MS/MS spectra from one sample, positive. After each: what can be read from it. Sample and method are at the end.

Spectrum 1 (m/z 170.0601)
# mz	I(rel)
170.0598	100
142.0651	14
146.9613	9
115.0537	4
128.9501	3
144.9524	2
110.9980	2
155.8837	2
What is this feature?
[M+H-H2O]+ of C11H9NO2; best candidate, uncertain: Indoleacrylic acid, O=C(O)C=Cc1c[nH]c2ccccc12. Elutes at 1.1 min.

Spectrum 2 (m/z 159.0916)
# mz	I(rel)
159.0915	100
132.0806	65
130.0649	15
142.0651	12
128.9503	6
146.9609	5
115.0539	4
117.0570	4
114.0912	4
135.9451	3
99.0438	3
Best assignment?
C10H11N2+; most likely C10H10N2 as [M+H]+. No structure assigned. Confidence 0.80. Elutes at 1.1 min.
Chance of each structure for C10H10N2 [M+H]+: 1,2,3,4-tetrahydropyrrolo[2,3-b]indole, c1ccc2c3c([nH]c2c1)NCC3: 15% | something else: 85%

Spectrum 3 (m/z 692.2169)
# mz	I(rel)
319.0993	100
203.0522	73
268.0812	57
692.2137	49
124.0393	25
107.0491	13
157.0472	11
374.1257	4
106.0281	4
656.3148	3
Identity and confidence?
Fragments with one fitting formula: 124.0393 C6H6NO2+, 107.0491 C7H7O+. Elutes at 2.3 min.

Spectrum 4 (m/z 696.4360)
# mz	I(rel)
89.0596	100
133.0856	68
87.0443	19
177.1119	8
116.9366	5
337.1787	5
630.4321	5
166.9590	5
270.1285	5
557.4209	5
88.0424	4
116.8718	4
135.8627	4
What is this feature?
Peaks explained: 337.1787 C22H25O3+, 270.1285 C20H16N+, 177.1119 C8H17O4+, 133.0856 C6H13O3+, 89.0596 C4H9O2+, 87.0443 C4H7O2+. Likely HO-PEG15-OH, OCCOCCOCCOCCOCCOCCOCCOCCOCCOCCOCCOCCOCCOCCOCCO (C30H62O16, [M+NH4]+). Likely class: Organooxygen compounds. Confidence 0.87. Elutes at 2.6 min.
Chance of each structure for C30H62O16 [M+NH4]+: HO-PEG15-OH, OCCOCCOCCOCCOCCOCCOCCOCCOCCOCCOCCOCCOCCOCCOCCO: 87% | something else: 13%

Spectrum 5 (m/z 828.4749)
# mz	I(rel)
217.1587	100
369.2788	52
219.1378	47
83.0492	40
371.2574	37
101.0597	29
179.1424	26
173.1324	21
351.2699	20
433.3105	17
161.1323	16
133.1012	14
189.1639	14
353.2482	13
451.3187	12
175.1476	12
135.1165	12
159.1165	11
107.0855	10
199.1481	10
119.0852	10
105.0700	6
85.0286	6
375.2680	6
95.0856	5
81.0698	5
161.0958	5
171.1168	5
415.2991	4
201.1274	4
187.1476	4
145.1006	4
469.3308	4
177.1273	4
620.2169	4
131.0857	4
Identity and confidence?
Fragments with one fitting formula: 173.1324 C13H17+, 101.0597 C5H9O2+, 83.0492 C5H7O+. Elutes at 3.0 min.

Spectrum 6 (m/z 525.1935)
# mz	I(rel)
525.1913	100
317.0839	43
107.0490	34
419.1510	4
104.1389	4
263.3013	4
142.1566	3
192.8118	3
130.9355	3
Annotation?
Main product ions: 419.1510 C16H28NaO11+, 317.0839 C11H18NaO9+, 107.0490 C7H7O+. C23H34NaO12+; most likely C23H34O12 as [M+Na]+. No structure assigned. Confidence 0.72. Elutes at 3.0 min.

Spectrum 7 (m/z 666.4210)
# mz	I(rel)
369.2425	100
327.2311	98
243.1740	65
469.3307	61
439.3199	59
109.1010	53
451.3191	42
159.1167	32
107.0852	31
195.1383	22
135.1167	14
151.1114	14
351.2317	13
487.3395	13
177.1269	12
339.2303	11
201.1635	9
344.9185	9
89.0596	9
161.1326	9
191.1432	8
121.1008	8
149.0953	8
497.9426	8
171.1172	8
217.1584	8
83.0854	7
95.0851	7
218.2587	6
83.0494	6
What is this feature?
Assigned ions: 469.3307 C30H45O4+, 439.3199 C29H43O3+, 369.2425 C24H33O3+, 327.2311 C22H31O2+, 243.1740 C17H23O+, 109.1010 C8H13+. C36H60NO10+; most likely C36H56O10 as [M+NH4]+. No structure assigned. Confidence 0.90. Elutes at 3.8 min.

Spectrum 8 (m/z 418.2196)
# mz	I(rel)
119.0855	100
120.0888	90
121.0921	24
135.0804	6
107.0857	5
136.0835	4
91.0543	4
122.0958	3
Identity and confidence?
Fragments with one fitting formula: 135.0804 C9H11O+, 119.0855 C9H11+. Elutes at 4.8 min.

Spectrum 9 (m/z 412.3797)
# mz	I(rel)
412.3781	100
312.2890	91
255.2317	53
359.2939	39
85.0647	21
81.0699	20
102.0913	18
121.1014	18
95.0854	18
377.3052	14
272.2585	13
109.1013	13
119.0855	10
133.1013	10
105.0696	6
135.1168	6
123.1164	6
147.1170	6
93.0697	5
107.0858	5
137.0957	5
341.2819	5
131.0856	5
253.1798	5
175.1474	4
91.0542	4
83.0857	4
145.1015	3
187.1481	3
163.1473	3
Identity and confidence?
Fragment formulas: 312.2890 C19H38NO2+, 255.2317 C16H31O2+, 85.0647 C5H9O+. C25H50NO3+; most likely C25H49NO3 as [M+H]+. No structure assigned. Confidence 0.78. Elutes at 5.3 min.
Chance of each structure for C25H49NO3 [M+H]+: CCCCCCCCCCCCCC(=O)OCCN1C(C)(C)CC(O)CC1(C)C (in silico): 19% | something else: 81%

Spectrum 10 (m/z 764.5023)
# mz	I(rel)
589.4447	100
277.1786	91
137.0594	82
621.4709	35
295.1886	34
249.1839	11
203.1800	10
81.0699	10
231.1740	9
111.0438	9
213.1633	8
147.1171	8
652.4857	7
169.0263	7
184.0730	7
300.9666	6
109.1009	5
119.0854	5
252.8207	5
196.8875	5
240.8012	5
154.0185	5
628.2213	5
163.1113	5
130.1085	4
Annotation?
Fragments with one fitting formula: 147.1171 C11H15+, 111.0438 C6H7O2+, 81.0699 C6H9+. Elutes at 5.8 min.

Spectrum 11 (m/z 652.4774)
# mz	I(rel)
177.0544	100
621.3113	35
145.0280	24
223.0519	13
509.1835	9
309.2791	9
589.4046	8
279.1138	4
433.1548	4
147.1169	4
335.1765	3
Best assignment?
Tentatively COc1cc(C=CC(=O)OCCCCCCCCCCCCCCCCCCCCCCCC(=O)OCC(O)CO)ccc1O or a related isomer (C37H62O8, [M+NH4]+). Likely class: Cinnamic acids and derivatives. Confidence 0.61. Elutes at 5.9 min.
Chance of each structure for C37H62O8 [M+NH4]+: COc1cc(C=CC(=O)OCCCCCCCCCCCCCCCCCCCCCCCC(=O)OCC(O)CO)ccc1O: 61% | something else: 39%

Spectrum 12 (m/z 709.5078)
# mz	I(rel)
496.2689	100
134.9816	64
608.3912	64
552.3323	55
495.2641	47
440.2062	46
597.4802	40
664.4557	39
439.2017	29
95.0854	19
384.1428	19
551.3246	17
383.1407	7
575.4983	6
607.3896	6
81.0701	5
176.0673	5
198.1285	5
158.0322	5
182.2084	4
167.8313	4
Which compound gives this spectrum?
Fragments with one fitting formula: 95.0854 C7H11+, 81.0701 C6H9+. Elutes at 7.6 min.

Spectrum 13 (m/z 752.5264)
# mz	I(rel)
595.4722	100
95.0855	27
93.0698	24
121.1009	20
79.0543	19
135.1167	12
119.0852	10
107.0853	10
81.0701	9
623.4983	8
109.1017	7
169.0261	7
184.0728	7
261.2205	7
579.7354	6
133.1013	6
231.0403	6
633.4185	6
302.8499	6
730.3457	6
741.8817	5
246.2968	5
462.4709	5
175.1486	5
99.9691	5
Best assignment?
Assigned ions: 595.4722 C39H63O4+, 95.0855 C7H11+, 93.0698 C7H9+. Tentatively CCC=CCC=CCC=CCC=CCCCCC(=O)OC(COC(=O)CCCCCCCC=CCC=CCCCCCC)COP(=O)(O)OCC or a related isomer (C42H71O8P, [M+NH4]+). Confidence 0.52. Elutes at 7.7 min.

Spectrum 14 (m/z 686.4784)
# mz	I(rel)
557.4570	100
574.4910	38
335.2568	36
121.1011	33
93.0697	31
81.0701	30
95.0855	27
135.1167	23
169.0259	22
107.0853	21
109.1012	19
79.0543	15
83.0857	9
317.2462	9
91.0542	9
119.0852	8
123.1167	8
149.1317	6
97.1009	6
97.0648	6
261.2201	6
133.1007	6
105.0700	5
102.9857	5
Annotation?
Fragments with one fitting formula: 121.1011 C9H13+, 93.0697 C7H9+, 81.0701 C6H9+. Elutes at 7.7 min.

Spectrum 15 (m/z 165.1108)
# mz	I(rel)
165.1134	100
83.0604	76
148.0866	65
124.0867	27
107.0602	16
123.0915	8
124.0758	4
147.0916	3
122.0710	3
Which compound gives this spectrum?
Possibly a dimer of the ion at 83.0604. Fragments with one fitting formula: 83.0604 C4H7N2+. Elutes at 7.7 min.

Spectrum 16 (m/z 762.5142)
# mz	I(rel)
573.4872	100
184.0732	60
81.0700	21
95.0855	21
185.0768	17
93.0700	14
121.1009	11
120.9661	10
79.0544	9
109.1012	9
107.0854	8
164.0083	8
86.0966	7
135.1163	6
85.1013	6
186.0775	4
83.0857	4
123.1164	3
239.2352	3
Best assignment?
Fragments with one fitting formula: 95.0855 C7H11+, 93.0700 C7H9+, 81.0700 C6H9+. Elutes at 7.7 min.

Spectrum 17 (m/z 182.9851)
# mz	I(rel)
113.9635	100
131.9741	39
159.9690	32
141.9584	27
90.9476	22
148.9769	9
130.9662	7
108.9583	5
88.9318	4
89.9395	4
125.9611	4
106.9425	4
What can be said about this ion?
Reads as inorganic or metal-containing ion. Confidence 0.80. Elutes at 8.3 min.

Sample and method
Sample origin: Cucumis melo and Bacillus subtilis
Mass spectrometer: Q Exactive
Preparation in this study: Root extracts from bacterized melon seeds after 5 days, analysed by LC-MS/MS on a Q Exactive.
Study design: Melon (Cucumis melo) seeds were inoculated with Bacillus and Pseudomonas strains and the roots sampled after 5 days to study promotion of seed germination. Wild-type, biosynthetic and biofilm mutant strains and a triple mutant were compared with uninoculated controls along root positions.
Setting: root position: extremo
Material: seed root
Genotype: bslA knockout
Time: 5 days
Dataset: Bacterized roots 3
Tags: bacterial interactions
